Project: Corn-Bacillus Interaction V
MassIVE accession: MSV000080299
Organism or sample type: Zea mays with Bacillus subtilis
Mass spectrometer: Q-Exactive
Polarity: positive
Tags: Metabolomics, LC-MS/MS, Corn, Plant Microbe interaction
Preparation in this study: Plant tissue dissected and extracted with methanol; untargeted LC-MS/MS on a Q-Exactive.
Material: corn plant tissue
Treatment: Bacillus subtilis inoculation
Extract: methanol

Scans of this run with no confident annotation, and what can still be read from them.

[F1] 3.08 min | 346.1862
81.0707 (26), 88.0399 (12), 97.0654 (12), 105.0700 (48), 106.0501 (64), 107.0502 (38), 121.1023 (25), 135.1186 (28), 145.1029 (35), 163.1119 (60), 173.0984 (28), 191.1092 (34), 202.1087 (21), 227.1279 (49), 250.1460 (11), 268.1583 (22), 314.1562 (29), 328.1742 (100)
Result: Best ion formula, uncertain: C16H28NO7+. Estimated probability 0.88.
Fragment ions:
- 81.0707 C6H9+
- 97.0654 C6H9O+
- 105.0700 C8H9+
- 163.1119 C11H15O+
- 227.1279 C12H19O4+
- 328.1742 C16H26NO6+ (loss of H2O)

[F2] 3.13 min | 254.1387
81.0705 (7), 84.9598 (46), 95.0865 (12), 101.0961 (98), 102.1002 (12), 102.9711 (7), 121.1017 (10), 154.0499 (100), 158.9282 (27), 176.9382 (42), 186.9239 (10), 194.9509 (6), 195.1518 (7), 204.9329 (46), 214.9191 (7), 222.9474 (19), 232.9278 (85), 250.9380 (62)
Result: Ion C13H20NO4+, likely [M+H]+ of C13H19NO4; structure open. Some main peaks are unassigned, so the spectrum may be mixed.

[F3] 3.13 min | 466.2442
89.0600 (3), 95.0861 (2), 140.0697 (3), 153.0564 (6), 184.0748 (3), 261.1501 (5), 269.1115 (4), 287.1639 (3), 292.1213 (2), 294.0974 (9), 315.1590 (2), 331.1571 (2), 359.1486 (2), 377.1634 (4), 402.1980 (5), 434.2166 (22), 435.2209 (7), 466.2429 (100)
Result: Precursor loses CH4O to 434.2166. Low-mass fragments fit 95.0861 C7H11+, 89.0600 C4H9O2+.

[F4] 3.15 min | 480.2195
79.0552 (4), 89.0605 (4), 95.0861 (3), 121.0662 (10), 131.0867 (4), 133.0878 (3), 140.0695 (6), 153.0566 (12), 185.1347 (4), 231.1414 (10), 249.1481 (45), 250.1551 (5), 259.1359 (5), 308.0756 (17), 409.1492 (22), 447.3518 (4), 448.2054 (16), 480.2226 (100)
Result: Low-mass fragments fit 95.0861 C7H11+, 89.0605 C4H9O2+, 79.0552 C6H7+.

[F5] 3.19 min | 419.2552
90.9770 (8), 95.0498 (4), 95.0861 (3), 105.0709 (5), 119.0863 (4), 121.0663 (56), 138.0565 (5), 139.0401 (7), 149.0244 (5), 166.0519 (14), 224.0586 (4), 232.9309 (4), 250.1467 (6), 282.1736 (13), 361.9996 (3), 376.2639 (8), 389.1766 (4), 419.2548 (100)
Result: Low-mass fragments fit 119.0863 C9H11+, 105.0709 C8H9+, 95.0861 C7H11+, 95.0498 C6H7O+.

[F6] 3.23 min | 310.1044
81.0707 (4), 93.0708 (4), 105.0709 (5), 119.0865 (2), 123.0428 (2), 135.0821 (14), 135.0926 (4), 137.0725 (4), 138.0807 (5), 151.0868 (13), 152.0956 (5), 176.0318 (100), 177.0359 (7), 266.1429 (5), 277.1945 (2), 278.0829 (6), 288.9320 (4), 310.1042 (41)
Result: Ion C16H17NNaO4+, likely [M+Na]+ of C16H17NO4; structure open. Estimated probability 0.83.
Fragment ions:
- 81.0707 C6H9+
- 93.0708 C7H9+
- 176.0318 C7H7NNaO3+
- 310.1042 C16H17NNaO4+ (precursor)

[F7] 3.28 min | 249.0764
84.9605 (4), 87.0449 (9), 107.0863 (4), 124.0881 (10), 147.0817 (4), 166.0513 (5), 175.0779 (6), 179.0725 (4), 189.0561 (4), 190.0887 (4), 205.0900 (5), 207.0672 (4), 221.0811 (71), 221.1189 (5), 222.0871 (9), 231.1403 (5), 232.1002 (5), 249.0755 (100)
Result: Best ion formula, uncertain: C13H13O5+. Estimated probability 0.84.
Fragment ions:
- 87.0449 C4H7O2+
- 221.0811 C12H13O4+ (loss of CO)
- 249.0755 C13H13O5+ (precursor)

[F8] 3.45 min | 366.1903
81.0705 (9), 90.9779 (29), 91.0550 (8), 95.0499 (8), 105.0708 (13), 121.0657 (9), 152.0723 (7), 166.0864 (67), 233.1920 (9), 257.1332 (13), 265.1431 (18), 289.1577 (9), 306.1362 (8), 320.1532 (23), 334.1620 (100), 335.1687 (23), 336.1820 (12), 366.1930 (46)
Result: Low-mass fragments fit 121.0657 C8H9O+, 105.0708 C8H9+, 95.0499 C6H7O+, 91.0550 C7H7+, 81.0705 C6H9+.

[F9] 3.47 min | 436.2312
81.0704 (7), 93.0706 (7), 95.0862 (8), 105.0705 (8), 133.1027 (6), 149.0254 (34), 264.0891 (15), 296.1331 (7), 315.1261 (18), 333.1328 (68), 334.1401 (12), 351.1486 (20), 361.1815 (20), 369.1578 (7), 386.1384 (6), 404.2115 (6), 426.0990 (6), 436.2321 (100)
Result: Low-mass fragments fit 105.0705 C8H9+, 95.0862 C7H11+, 93.0706 C7H9+, 81.0704 C6H9+.

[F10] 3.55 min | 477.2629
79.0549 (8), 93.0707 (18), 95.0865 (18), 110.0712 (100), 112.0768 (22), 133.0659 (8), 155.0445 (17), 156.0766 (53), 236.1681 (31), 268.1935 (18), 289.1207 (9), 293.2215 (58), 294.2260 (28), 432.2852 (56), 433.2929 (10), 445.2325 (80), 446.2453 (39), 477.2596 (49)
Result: Low-mass fragments fit 155.0445 C6H7N2O3+, 95.0865 C7H11+, 93.0707 C7H9+, 79.0549 C6H7+.

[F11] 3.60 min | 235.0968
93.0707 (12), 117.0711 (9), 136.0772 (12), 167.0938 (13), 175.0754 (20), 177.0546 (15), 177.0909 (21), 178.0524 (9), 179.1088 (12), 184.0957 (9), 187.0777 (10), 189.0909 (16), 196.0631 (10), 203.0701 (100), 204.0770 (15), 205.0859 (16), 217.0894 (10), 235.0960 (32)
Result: Ion C13H15O4+, likely [M+H]+ of C13H14O4; structure open. Estimated probability 0.87.
Fragment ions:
- 93.0707 C7H9+
- 175.0754 C11H11O2+ (loss of C2H4O2)
- 177.0546 C10H9O3+ (loss of C3H6O)
- 177.0909 C11H13O2+ (loss of C2H2O2)
- 189.0909 C12H13O2+ (loss of CH2O2)
- 203.0701 C12H11O3+ (loss of CH4O)
- 204.0770 C12H12O3+•
- 205.0859 C12H13O3+ (loss of CH2O)
- 235.0960 C13H15O4+ (precursor)

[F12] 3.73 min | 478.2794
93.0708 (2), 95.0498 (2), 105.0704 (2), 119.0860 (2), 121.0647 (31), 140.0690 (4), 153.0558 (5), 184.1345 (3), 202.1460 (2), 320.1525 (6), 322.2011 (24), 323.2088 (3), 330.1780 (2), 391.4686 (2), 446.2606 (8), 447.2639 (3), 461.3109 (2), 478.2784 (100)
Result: Best ion formula, uncertain: C26H40NO7+. Estimated probability 0.58.
Fragment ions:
- 93.0708 C7H9+
- 95.0498 C6H7O+
- 105.0704 C8H9+
- 119.0860 C9H11+
- 121.0647 C8H9O+
- 322.2011 C18H28NO4+
- 323.2088 C18H29NO4+•
- 478.2784 C26H40NO7+ (precursor)

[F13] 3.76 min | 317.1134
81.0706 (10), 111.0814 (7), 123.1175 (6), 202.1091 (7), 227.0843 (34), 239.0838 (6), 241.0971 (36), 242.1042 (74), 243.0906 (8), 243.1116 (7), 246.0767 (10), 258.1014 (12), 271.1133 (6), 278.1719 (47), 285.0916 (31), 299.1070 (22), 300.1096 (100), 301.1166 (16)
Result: Best ion formula, uncertain: C16H17N2O5+. Estimated probability 0.65.
Fragment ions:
- 81.0706 C6H9+
- 111.0814 C7H11O+
- 241.0971 C14H13N2O2+ (loss of C2H4O3)
- 242.1042 C14H14N2O2+•
- 243.1116 C14H15N2O2+ (loss of C2H2O3)
- 246.0767 C13H12NO4+ (loss of C3H5NO)
- 258.1014 C14H14N2O3+•
- 300.1096 C16H16N2O4+•
Ranked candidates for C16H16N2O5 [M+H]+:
- COC(=O)c1c(C)nc(C)c(C(=O)OC)c1-c1ccc[n+]([O-])c1 35%
- Streptoarylpyrazole A, COC(=O)C=Cc1ccc(-n2cc[n+]([O-])c(C)c2=O)c(OC)c1 13%
- not listed 52%

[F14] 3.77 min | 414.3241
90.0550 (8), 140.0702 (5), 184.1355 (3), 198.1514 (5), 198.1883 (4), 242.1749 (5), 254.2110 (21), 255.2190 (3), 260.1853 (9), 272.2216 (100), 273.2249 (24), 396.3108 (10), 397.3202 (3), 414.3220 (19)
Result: Best ion formula, uncertain: C23H44NO5+. This scan alone may not settle the call. Estimated probability 0.67.
Fragment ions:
- 90.0550 C3H8NO2+
- 140.0702 C7H10NO2+
- 242.1749 C13H24NO3+
- 254.2110 C15H28NO2+
- 260.1853 C13H26NO4+
- 272.2216 C15H30NO3+
- 396.3108 C23H42NO4+ (loss of H2O)
- 414.3220 C23H44NO5+ (precursor)

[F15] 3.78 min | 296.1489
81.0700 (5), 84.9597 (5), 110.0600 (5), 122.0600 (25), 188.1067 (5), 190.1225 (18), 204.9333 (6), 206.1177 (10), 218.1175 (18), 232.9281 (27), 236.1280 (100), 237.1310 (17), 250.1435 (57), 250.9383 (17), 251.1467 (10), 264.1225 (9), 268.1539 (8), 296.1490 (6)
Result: Ion C15H22NO5+, likely [M+H]+ of C15H21NO5; structure open. Estimated probability 0.77.
Fragment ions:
- 81.0700 C6H9+
- 110.0600 C6H8NO+
- 122.0600 C7H8NO+
- 188.1067 C12H14NO+
- 190.1225 C12H16NO+
- 206.1177 C12H16NO2+ (loss of C3H6O3)
- 218.1175 C13H16NO2+ (loss of C2H6O3)
- 236.1280 C13H18NO3+ (loss of C2H4O2)
- 250.1435 C14H20NO3+ (loss of CH2O2)
- 264.1225 C14H18NO4+ (loss of CH4O)
- 268.1539 C14H22NO4+ (loss of CO)
- 296.1490 C15H22NO5+ (precursor)

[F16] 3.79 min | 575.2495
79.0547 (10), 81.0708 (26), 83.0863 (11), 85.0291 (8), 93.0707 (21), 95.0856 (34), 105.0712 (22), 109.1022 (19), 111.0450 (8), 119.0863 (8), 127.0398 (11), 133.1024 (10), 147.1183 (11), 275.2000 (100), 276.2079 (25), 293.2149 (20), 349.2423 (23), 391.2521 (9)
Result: Low-mass fragments fit 127.0398 C6H7O3+, 119.0863 C9H11+, 111.0450 C6H7O2+, 95.0856 C7H11+, 93.0707 C7H9+, 85.0291 C4H5O2+, 83.0863 C6H11+, 81.0708 C6H9+, 79.0547 C6H7+.

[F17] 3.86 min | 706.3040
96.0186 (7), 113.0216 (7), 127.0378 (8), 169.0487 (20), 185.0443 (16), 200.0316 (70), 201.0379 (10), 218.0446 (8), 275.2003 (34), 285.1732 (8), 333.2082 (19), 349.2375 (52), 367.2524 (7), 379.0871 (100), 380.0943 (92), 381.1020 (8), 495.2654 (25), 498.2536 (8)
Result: Low-mass fragments fit 96.0186 C3H2N3O+.

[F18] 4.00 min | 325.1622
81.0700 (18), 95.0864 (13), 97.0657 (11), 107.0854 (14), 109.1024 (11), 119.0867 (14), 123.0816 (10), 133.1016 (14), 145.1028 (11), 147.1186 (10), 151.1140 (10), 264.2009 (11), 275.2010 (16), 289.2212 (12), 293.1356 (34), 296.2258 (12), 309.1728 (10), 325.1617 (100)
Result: Precursor loses CH4O to 293.1356. Low-mass fragments fit 133.1016 C10H13+, 107.0854 C8H11+, 97.0657 C6H9O+, 95.0864 C7H11+, 81.0700 C6H9+.

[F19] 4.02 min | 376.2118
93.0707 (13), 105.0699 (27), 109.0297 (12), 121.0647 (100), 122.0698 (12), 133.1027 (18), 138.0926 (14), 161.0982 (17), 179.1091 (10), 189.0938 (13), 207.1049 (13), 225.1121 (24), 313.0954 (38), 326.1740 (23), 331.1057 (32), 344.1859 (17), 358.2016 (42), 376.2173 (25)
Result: Best ion formula, uncertain: C19H31NNaO5+. This ion alone may not settle the call.

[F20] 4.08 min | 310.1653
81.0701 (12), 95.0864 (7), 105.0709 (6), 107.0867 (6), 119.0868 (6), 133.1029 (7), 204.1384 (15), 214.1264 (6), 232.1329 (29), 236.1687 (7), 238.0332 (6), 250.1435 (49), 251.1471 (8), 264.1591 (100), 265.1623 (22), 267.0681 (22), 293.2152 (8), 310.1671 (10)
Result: Precursor loses CH2O2 to 264.1591, C2H4O2 to 250.1435. Formula candidates: C16H24NO5+, score 0.92. If right, neutral C16H23NO5, [M+H]+. If C16H24NO5+: peaks explained: 264.1591 C15H22NO3+, 250.1435 C14H20NO3+, 232.1329 C14H18NO2+, 204.1384 C13H18NO+, 105.0709 C8H9+, 95.0864 C7H11+, 81.0701 C6H9+.

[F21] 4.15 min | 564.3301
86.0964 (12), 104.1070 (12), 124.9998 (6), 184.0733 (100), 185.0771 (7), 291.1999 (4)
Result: Best ion formula, uncertain: C27H51NO9P+. Class: Glycerophospholipids. Estimated probability 0.81.
Fragment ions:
- 86.0964 C5H12N+
- 104.1070 C5H14NO+
- 124.9998 C2H6O4P+
- 184.0733 C5H15NO4P+

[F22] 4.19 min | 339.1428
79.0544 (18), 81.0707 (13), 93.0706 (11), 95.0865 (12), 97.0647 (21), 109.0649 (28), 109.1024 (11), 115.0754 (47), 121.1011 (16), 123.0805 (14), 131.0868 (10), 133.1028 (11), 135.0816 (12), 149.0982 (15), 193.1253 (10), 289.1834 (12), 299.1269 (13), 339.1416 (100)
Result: Low-mass fragments fit 121.1011 C9H13+, 95.0865 C7H11+, 93.0706 C7H9+, 81.0707 C6H9+, 79.0544 C6H7+.

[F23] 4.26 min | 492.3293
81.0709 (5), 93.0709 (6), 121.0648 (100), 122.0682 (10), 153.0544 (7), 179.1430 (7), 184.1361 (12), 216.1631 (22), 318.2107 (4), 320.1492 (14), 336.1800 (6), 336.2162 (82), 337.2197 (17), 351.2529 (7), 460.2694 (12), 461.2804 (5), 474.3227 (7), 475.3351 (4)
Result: Low-mass fragments fit 93.0709 C7H9+, 81.0709 C6H9+.

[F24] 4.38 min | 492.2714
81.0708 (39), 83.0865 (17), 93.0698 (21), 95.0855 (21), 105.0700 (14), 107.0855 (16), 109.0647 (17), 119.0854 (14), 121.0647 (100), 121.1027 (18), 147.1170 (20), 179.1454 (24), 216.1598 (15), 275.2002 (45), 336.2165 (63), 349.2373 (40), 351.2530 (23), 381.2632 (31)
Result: Best ion formula, uncertain: C23H43NO8P+. This scan alone may not settle the call. Estimated probability 0.59.
Fragment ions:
- 81.0708 C6H9+
- 83.0865 C6H11+
- 93.0698 C7H9+
- 95.0855 C7H11+
- 105.0700 C8H9+
- 107.0855 C8H11+
- 109.0647 C7H9O+
- 119.0854 C9H11+
- 121.0647 C8H9O+
- 147.1170 C11H15+
- 216.1598 C11H22NO3+
- 275.2002 C18H27O2+
- 336.2165 C19H30NO4+
- 349.2373 C21H33O4+
- 351.2530 C21H35O4+
- 381.2632 C22H37O5+

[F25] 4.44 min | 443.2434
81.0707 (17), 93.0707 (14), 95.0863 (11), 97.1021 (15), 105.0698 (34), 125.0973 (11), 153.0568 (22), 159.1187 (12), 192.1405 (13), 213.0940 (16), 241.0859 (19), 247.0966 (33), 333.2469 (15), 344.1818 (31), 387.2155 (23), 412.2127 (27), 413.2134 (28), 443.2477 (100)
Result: Low-mass fragments fit 105.0698 C8H9+, 97.1021 C7H13+, 95.0863 C7H11+, 93.0707 C7H9+, 81.0707 C6H9+.
